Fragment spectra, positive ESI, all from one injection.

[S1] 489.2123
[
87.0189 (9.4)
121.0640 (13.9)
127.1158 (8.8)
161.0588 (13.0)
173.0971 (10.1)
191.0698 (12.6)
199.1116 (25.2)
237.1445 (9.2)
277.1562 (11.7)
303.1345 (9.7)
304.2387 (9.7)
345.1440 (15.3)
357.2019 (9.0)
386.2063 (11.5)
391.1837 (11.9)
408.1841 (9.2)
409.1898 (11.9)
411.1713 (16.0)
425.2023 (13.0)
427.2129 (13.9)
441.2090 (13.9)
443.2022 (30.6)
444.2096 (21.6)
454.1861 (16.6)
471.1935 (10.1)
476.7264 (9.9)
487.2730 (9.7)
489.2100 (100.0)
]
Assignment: Fragments: 427.2129 C25H31O6+, 199.1116 C14H15O+, 191.0698 C11H11O3+, 161.0588 C10H9O2+, 121.0640 C8H9O+. Ion formula probably C26H33O9+. Retention 4.1 min.

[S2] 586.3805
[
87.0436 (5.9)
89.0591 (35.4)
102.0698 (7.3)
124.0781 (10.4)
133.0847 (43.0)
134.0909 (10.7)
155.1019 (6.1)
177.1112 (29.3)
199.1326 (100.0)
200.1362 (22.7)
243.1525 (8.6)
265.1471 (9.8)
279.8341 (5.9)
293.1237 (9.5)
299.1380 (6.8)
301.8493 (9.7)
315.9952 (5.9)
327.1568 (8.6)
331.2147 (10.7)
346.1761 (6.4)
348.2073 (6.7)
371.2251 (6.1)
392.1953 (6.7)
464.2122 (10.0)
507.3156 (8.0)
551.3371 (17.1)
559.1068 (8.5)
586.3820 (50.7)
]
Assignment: Ion C27H56NO12+, likely [M+NH4]+ of C27H52O12; structure open. This scan alone may not settle the call. Retention 4.2 min.

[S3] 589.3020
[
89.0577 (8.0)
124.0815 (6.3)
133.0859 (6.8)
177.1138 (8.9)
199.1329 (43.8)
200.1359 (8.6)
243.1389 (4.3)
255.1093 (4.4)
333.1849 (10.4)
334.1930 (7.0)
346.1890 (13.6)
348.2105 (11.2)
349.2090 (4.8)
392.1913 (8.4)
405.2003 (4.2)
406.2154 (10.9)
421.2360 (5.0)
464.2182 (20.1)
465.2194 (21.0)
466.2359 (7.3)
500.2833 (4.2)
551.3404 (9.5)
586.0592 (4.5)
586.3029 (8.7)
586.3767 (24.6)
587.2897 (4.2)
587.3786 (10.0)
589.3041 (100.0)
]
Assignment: Fragment formulas: 346.1890 C22H24N3O+, 199.1329 C11H19O3+. Ion formula probably C33H41N4O6+. Retention 4.2 min.
Ranked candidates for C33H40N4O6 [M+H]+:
CCC1=C(C)C(C=c2[nH]c(=Cc3[nH]c(CC4NC(=O)C(C)=C4CC)c(C)c3CCC(=O)O)c(CCC(=O)O)c2C)=NC1=O, p=30%
something else, p=70%

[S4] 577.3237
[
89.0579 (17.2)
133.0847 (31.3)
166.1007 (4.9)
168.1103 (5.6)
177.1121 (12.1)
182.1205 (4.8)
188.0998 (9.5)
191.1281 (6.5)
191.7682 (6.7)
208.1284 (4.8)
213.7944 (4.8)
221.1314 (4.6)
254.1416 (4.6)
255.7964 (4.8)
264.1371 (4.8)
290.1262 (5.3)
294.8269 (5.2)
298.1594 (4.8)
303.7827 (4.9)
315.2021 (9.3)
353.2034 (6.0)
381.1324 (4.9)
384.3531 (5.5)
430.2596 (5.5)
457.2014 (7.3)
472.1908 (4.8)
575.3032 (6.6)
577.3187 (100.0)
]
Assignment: Ion formula probably C28H49O12+. This scan alone may not settle the call. Retention 4.1 min.

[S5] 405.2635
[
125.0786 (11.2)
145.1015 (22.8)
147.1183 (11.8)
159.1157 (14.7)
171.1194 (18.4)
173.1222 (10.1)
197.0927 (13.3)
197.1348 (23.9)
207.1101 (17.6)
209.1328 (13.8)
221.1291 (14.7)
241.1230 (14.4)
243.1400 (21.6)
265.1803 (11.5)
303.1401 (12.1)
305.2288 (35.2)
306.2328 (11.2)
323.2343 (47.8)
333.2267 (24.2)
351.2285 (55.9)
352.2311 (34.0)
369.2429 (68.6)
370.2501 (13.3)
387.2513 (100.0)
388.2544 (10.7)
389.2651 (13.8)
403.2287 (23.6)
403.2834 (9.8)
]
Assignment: Neutral losses: H2O to 387.2513, 2 H2O to 369.2429. Peaks explained: 387.2513 C24H35O4+, 369.2429 C24H33O3+, 323.2343 C23H31O+. Ion formula C24H37O5+; adduct and structure open. Retention 4.2 min.

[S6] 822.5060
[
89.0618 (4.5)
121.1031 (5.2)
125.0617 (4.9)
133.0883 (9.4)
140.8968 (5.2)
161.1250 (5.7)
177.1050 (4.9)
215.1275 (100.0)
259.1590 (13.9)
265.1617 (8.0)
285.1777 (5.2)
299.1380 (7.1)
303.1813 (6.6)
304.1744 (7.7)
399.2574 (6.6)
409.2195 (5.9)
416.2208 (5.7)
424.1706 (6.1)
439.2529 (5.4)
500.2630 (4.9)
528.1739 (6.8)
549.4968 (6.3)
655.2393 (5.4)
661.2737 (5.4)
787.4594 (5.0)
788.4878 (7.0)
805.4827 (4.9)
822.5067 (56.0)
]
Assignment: Ion C37H76NO18+, likely [M+NH4]+ of C37H72O18; structure open. This scan alone may not settle the call. Retention 4.1 min.
Ranked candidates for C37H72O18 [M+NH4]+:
O=C(O)CCCCCCCC(=O)OCCOCCOCCOCCOCCOCCOCCOCCOCCOCCOCCOCCOCCOCCO (in silico), p=16%
something else, p=84%

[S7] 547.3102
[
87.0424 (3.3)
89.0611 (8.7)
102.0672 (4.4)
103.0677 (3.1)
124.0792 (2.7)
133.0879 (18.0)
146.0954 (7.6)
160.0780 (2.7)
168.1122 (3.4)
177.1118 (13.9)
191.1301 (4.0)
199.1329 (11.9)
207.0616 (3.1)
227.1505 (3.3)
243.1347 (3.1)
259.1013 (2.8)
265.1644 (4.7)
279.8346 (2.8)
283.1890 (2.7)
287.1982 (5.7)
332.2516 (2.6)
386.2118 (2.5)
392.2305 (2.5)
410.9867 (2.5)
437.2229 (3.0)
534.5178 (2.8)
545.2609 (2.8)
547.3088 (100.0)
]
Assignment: Ion formula probably C27H47O11+. This scan alone may not settle the call. Retention 4.1 min.

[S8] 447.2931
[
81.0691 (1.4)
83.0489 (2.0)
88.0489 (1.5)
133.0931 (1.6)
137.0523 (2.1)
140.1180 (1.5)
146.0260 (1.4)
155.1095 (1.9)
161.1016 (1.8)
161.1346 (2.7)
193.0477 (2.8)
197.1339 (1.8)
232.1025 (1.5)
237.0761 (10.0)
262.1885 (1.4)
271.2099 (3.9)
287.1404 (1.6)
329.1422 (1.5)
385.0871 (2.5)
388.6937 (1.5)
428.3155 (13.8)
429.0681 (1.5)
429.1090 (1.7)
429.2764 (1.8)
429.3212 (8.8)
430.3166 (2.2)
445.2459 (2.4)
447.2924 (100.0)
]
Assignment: Ion formula probably C21H44NaO8+. This ion alone may not settle the call. Retention 4.1 min.

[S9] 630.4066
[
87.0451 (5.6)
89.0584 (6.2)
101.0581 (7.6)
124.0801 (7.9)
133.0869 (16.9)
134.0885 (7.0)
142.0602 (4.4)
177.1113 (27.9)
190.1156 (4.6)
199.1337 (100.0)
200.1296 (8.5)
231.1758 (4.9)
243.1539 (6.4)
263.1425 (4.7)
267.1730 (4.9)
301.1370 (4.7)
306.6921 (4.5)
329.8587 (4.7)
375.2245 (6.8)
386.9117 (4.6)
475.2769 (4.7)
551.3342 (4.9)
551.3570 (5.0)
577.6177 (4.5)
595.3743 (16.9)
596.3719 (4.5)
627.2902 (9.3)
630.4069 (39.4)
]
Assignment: Ion C29H60NO13+, likely [M+NH4]+ of C29H56O13; structure open. This scan alone may not settle the call. Retention 4.2 min.

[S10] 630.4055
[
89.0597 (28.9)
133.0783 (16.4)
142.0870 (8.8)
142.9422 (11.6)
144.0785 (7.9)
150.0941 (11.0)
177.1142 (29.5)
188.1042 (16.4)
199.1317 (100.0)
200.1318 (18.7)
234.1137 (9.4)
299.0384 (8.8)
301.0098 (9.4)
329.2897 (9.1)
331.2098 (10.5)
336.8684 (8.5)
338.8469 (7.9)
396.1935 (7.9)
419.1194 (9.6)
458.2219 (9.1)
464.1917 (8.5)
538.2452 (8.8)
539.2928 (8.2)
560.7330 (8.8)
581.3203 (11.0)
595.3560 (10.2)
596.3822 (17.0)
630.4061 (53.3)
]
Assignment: Ion formula probably C29H60NO13+. This scan alone may not settle the call. Retention 4.2 min.

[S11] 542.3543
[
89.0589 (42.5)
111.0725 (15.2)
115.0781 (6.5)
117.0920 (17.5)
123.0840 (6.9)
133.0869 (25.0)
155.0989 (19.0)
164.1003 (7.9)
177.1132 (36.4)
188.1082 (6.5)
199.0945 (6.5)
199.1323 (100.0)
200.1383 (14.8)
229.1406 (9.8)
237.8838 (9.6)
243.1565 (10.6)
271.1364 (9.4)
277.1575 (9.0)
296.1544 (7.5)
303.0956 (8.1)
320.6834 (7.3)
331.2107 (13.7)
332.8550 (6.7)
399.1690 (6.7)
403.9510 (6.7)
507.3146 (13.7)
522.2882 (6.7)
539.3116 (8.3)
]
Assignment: Neutral losses: H2O + NH3 to 507.3146. Ion formula probably C25H52NO11+. This scan alone may not settle the call. Retention 4.1 min.

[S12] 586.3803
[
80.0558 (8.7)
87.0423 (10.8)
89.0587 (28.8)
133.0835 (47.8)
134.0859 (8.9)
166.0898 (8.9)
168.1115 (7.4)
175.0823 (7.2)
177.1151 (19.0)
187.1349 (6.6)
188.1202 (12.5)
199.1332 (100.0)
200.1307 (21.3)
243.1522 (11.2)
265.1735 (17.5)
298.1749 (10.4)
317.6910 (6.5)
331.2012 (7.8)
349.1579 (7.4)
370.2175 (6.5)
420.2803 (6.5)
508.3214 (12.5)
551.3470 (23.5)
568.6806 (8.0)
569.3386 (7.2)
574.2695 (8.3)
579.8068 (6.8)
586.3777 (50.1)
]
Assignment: Ion C27H56NO12+, likely [M+NH4]+ of C27H52O12; structure open. This scan alone may not settle the call. Retention 4.1 min.

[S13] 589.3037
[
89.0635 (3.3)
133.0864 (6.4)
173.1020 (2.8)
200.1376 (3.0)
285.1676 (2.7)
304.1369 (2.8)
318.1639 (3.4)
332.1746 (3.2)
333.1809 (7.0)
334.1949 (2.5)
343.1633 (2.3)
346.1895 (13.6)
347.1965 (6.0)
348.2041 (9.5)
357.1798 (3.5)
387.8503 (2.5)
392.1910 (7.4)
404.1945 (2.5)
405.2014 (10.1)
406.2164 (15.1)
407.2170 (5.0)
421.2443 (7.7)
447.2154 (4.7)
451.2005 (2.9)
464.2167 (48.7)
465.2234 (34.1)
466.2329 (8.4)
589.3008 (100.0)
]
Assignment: Fragments: 465.2234 C28H33O6+, 464.2167 C26H30N3O5+, 406.2164 C29H28NO+, 346.1895 C22H24N3O+. Ion C33H41N4O6+, likely [M+H]+ of C33H40N4O6; structure open. Class: Tetrapyrroles and derivatives. Retention 4.2 min.
Ranked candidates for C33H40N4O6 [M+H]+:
CC=C1C(=CC2=NC(=Cc3[nH]c(CC4NC(=O)C(CC)=C4C)c(C)c3CCC(=O)O)C(CCC(=O)O)=C2C)NC(=O)C1C (in silico), p=10%
something else, p=90%

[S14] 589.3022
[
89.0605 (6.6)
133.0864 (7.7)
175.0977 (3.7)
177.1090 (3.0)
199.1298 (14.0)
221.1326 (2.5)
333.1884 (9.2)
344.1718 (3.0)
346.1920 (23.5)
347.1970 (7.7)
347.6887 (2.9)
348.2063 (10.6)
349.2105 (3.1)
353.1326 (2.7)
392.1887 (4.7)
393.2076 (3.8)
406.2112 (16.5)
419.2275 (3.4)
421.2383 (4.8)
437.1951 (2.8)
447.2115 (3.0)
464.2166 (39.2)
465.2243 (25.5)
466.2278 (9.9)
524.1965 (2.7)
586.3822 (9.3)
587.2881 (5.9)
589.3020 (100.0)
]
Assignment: Ion C33H41N4O6+, likely [M+H]+ of C33H40N4O6; structure open. Class: Tetrapyrroles and derivatives. This scan alone may not settle the call. Retention 4.2 min.

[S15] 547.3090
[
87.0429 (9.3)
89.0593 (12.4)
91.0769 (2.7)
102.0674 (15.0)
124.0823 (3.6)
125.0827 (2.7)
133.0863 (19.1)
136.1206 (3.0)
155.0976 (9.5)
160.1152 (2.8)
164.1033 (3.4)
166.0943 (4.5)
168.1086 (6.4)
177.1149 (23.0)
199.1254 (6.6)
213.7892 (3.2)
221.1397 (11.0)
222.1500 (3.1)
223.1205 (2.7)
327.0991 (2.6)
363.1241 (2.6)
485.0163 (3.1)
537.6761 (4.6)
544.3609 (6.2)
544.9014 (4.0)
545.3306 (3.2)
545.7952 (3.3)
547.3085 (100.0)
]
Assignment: Ion formula probably C27H47O11+. This scan alone may not settle the call. Retention 4.1 min.

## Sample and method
Organism: Homo sapiens
MS platform: maXis
Preparation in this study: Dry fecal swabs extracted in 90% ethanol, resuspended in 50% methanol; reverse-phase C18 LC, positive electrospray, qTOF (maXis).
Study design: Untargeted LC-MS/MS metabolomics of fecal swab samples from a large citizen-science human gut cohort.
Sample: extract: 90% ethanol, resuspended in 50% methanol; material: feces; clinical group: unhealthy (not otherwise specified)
Dataset: AmericanGut3K dataset
